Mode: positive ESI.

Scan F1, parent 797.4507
212.1018 240
214.1196 270 C9H16N3O3+
299.2068 192
325.1866 336
471.2559 999
472.2614 873
538.2936 313 C19H40N9O9+
651.3818 431
652.3794 287
797.4561 464 C35H61N10O11+ (precursor)
Tentative composition C35H61N10O11+. A better scan would help confirm this. (p = 0.73). RT = 3.7 min

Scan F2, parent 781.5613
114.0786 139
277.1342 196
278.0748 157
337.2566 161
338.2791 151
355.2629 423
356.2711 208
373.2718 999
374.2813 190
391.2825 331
Composition C48H77O8+; not identified further. RT = 6.0 min

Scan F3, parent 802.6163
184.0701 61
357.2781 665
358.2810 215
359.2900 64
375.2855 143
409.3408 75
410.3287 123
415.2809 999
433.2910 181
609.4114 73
Tentative composition C48H84NO8+. Another ion of the same compound would help confirm this. RT = 6.4 min

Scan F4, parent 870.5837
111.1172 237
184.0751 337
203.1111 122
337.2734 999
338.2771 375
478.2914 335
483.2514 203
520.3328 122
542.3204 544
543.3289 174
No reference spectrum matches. No confident formula. Fragments with one fitting formula: 111.1172 C8H15+. RT = 6.5 min

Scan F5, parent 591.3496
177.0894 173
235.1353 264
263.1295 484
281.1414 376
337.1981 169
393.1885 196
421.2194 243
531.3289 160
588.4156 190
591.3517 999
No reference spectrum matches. No confident formula. Neutral losses: C2H4O2 to 531.3289. RT = 9.1 min

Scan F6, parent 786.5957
146.9869 78
158.9630 84
184.0732 999 C5H15NO4P+
185.0731 99
186.0858 103
359.2129 88
399.2047 96
602.3438 83
603.5318 84 C39H71O4+
786.5988 184 C44H85NO8P+ (precursor)
Tentative composition C44H85NO8P+. (p = 0.56). RT = 9.9 min

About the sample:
Organism or sample type: Mus musculus
Acquired on: maXis
Sex: female
Health: healthy
Extract: ethanol-water (9:1)
Genotype: specific pathogen free
Method: extraction ethanol-water (9:1); C18 positive ESI
Dataset: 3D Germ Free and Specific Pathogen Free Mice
